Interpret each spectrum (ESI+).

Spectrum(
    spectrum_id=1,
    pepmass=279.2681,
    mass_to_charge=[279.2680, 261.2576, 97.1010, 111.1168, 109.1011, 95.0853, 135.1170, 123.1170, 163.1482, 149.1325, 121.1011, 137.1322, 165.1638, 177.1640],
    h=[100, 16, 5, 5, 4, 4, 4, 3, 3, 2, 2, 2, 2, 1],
    ion=["precursor", "C19H33+ (loss of H2O)", "C7H13+", "C8H15+", "C8H13+", "C7H11+", "C10H15+", "C9H15+", "C12H19+", "C11H17+", "C9H13+", "C10H17+", "C12H21+", "C13H21+"]
)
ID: A weak lead: FA 19:1, C19H36O2, [M+H-H2O]+. Estimated probability 0.52. Eluted at 28.1 min.

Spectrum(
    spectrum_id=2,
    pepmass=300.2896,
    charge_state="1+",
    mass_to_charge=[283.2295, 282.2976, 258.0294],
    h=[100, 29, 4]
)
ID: Ion formula probably C18H38NO2+. Much of the strong signal is not assigned to this ion. Eluted at 28.2 min.

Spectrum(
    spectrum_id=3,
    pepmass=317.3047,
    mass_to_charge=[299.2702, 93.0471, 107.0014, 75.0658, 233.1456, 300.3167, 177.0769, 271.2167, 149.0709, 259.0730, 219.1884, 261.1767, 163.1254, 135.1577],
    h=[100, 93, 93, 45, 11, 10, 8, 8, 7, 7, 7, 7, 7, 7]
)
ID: Ion formula probably C19H41O3+. Much of the strong signal is not assigned to this ion. Eluted at 28.5 min.

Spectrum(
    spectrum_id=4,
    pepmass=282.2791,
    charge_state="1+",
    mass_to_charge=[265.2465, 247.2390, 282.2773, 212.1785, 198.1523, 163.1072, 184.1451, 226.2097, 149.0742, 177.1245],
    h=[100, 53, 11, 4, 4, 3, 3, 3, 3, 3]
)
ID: Composition C18H36NO+; not identified further. Much of the strong signal is not assigned to this ion. Eluted at 28.6 min.

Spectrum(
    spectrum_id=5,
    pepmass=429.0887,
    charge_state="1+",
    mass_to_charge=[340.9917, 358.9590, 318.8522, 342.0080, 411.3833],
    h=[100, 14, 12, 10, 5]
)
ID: Reads as siloxane background ion. This scan alone may not settle the call. Estimated probability 0.93. Eluted at 28.7 min.

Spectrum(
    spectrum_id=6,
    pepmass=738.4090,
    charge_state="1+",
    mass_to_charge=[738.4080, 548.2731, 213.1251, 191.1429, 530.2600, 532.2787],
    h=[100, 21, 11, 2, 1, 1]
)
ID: Candidate ion formulas, none certain: C35H66NO11P2+, score 0.15. Eluted at 28.8 min.

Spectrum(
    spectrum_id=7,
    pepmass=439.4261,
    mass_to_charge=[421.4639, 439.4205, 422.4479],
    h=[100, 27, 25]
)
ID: Composition C27H55N2O2+; not identified further. This scan alone may not settle the call. Much of the strong signal is not assigned to this ion. Eluted at 28.8 min.

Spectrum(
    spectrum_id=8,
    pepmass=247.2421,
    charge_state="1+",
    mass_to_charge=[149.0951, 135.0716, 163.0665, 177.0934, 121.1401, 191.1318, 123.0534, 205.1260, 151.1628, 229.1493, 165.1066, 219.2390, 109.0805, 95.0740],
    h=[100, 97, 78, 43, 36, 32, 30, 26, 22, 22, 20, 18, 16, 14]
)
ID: Composition C18H31+; not identified further. This scan alone may not settle the call. Much of the strong signal is not assigned to this ion. Eluted at 28.9 min.

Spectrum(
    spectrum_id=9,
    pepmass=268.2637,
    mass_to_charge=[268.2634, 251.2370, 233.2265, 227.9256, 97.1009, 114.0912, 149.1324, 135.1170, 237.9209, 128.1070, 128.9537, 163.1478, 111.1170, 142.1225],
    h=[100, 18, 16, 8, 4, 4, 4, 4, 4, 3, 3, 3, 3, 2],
    ion=["precursor", "C17H31O+ (loss of NH3)", "C17H29+ (loss of H2O + NH3)", "", "C7H13+", "C6H12NO+", "", "C10H15+", "", "C7H14NO+", "", "", "C8H15+", "C8H16NO+"]
)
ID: Likely the lipid FA 17:1 amide (C17H33NO, [M+H]+). Estimated probability 0.79. Eluted at 28.9 min.

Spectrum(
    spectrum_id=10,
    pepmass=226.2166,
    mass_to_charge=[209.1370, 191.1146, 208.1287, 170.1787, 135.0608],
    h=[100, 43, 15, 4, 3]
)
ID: Composition C14H28NO+; not identified further. This scan alone may not settle the call. Much of the strong signal is not assigned to this ion. Eluted at 29.0 min.

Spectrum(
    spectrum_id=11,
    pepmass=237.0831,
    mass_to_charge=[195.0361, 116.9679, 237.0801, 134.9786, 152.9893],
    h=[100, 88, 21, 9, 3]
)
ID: Reads as calcium adduct ion (CaC8H21O3S+). Estimated probability 0.93. Eluted at 29.1 min.

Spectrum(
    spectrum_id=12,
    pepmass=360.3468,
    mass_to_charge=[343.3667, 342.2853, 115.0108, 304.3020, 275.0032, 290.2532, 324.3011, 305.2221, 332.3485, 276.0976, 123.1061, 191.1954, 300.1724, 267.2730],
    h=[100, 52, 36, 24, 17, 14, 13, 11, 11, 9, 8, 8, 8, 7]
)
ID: Ion formula probably C21H46NO3+. Eluted at 29.4 min.

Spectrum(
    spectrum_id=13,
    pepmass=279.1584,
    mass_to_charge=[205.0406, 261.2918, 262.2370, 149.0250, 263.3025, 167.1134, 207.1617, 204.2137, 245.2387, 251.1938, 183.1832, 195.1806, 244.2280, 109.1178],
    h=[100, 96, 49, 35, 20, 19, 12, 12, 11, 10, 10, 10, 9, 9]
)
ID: Composition C16H23O4+; not identified further. This scan alone may not settle the call. Much of the strong signal is not assigned to this ion. Eluted at 29.4 min.

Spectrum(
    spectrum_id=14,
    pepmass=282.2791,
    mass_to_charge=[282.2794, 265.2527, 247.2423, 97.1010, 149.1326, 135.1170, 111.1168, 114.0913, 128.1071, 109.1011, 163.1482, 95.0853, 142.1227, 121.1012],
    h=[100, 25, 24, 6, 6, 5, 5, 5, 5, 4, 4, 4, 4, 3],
    ion=["precursor", "C18H33O+ (loss of NH3)", "C18H31+ (loss of H2O + NH3)", "C7H13+", "C11H17+", "C10H15+", "C8H15+", "C6H12NO+", "C7H14NO+", "C8H13+", "", "C7H11+", "C8H16NO+", "C9H13+"]
)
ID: A weak lead: FA 18:1 amide, C18H35NO, [M+H]+. Estimated probability 0.57. Eluted at 29.8 min.

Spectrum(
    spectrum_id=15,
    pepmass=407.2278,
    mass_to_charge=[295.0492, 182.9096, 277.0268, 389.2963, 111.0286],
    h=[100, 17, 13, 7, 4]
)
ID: Composition C20H39O4S2+; not identified further. This scan alone may not settle the call. Much of the strong signal is not assigned to this ion. Eluted at 29.9 min.

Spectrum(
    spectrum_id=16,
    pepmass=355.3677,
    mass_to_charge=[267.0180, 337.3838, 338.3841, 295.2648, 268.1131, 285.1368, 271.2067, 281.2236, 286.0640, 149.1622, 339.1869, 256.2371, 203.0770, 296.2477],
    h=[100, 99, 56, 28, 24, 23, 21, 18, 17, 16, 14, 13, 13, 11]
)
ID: Reads as siloxane background ion. This scan alone may not settle the call. Estimated probability 0.93. Eluted at 30.0 min.

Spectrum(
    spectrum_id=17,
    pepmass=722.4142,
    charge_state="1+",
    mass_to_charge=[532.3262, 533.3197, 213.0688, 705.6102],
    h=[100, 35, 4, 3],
    ion=["C31H45N2NaO4+•", "", "", ""]
)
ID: Tentatively Antioxidant TH-1790, Cc1cc(C(C)(C)C)c(O)c(C)c1Cn1c(=O)n(Cc2c(C)cc(C(C)(C)C)c(O)c2C)c(=O)n(Cc2c(C)cc(C(C)(C)C)c(O)c2C)c1=O (C42H57N3O6, [M+Na]+). Likely class: Benzene and substituted derivatives. This scan alone may not settle the call. Estimated probability 0.53. Eluted at 30.1 min.
Structure candidates for C42H57N3O6 [M+Na]+, most likely first: Antioxidant TH-1790, Cc1cc(C(C)(C)C)c(O)c(C)c1Cn1c(=O)n(Cc2c(C)cc(C(C)(C)C)c(O)c2C)c(=O)n(Cc2c(C)cc(C(C)(C)C)c(O)c2C)c1=O (53%) | CCc1cc(Cn2c(=O)n(Cc3cc(CC)c(O)c(C(C)(C)C)c3)c(=O)n(Cc3cc(CC)c(O)c(C(C)(C)C)c3)c2=O)cc(C(C)(C)C)c1O (3%) | CC(C)c1cc(Cn2c(=O)n(Cc3cc(C(C)C)c(O)c(C(C)C)c3)c(=O)n(Cc3cc(C(C)C)c(O)c(C(C)C)c3)c2=O)cc(C(C)C)c1O (3%) | none of these (41%)

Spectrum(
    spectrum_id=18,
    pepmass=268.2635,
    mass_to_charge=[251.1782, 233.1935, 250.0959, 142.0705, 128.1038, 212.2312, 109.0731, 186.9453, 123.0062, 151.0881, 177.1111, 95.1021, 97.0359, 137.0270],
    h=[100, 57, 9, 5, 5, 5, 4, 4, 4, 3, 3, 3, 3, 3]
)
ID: Composition C17H34NO+; not identified further. This scan alone may not settle the call. Much of the strong signal is not assigned to this ion. Eluted at 30.3 min.

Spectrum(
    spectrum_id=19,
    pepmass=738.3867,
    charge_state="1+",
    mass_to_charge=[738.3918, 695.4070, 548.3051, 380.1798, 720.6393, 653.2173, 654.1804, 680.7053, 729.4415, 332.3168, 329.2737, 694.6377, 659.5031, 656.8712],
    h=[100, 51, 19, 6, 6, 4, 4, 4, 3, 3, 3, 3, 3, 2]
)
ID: Ion formula probably C42H57KN3O6+. Another ion of the same compound would help confirm this. Eluted at 30.4 min.

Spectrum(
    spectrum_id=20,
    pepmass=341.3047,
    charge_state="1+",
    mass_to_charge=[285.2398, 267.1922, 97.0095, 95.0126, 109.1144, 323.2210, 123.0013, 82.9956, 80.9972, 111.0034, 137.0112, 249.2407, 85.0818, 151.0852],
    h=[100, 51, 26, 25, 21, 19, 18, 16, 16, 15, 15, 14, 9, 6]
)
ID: Ion formula probably C21H41O3+. This scan alone may not settle the call. Eluted at 30.6 min.

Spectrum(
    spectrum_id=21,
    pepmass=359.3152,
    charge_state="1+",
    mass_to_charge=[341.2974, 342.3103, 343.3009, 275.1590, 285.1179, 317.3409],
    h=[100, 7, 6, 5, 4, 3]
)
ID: Ion formula probably C21H43O4+. This scan alone may not settle the call. Much of the strong signal is not assigned to this ion. Eluted at 30.7 min.

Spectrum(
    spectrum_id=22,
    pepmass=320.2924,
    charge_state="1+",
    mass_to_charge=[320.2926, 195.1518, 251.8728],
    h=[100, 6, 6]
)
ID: Ion formula probably C19H39NNaO+. Another ion of the same compound would help confirm this. Eluted at 30.7 min.

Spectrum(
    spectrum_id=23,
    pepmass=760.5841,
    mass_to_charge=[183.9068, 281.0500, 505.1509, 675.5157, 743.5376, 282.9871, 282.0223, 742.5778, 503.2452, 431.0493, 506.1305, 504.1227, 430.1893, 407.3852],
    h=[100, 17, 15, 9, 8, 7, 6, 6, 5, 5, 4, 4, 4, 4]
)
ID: Composition C42H83NO8P+; not identified further. Much of the strong signal is not assigned to this ion. Eluted at 30.8 min.

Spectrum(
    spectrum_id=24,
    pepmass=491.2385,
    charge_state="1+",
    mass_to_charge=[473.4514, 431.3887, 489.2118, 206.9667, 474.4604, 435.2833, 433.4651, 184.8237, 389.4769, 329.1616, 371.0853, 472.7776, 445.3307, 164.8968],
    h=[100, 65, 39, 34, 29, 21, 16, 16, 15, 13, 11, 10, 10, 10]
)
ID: Likely formula C25H34N2O8 ([M+H]+, ion C25H35N2O8+). Eluted at 30.9 min.

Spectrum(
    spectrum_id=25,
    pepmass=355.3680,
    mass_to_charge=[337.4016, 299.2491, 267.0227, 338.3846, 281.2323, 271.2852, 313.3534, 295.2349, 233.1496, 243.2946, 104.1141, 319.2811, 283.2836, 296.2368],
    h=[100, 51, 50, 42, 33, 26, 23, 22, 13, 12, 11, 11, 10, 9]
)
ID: Reads as siloxane background ion. This scan alone may not settle the call. Estimated probability 0.93. Eluted at 31.0 min.

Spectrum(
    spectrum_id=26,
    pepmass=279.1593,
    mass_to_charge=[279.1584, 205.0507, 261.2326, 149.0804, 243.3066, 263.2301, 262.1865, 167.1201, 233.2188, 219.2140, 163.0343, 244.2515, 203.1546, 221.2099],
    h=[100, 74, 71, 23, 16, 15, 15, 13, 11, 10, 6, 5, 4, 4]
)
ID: Ion formula probably C16H23O4+. This scan alone may not settle the call. Much of the strong signal is not assigned to this ion. Eluted at 31.1 min.

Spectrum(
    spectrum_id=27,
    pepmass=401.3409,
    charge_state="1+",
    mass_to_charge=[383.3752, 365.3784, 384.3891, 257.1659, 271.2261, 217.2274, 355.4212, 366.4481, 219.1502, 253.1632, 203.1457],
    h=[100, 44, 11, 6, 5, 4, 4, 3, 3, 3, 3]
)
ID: Ion formula probably C27H45O2+. This scan alone may not settle the call. Much of the strong signal is not assigned to this ion. Eluted at 31.1 min.

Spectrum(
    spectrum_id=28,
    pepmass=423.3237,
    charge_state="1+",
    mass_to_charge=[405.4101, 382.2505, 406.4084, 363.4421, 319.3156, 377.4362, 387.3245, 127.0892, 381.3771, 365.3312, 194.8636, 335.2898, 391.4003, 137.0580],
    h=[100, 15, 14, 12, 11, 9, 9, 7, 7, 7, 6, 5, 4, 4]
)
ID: Ion formula probably C27H44NaO2+. Another ion of the same compound would help confirm this. Eluted at 31.2 min.

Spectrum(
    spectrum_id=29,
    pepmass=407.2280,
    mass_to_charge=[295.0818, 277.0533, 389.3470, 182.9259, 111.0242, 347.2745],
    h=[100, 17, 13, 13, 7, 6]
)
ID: Composition C20H39O4S2+; not identified further. This scan alone may not settle the call. Much of the strong signal is not assigned to this ion. Eluted at 31.2 min.

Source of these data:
Organism: Homo sapiens
MS platform: LTQ Orbitrap Velos
Treatment: icMERS-CoV infection
Material: Calu-3 2B4 cells
Time: 7 hours
Method: lipidomics, positive mode
Dataset: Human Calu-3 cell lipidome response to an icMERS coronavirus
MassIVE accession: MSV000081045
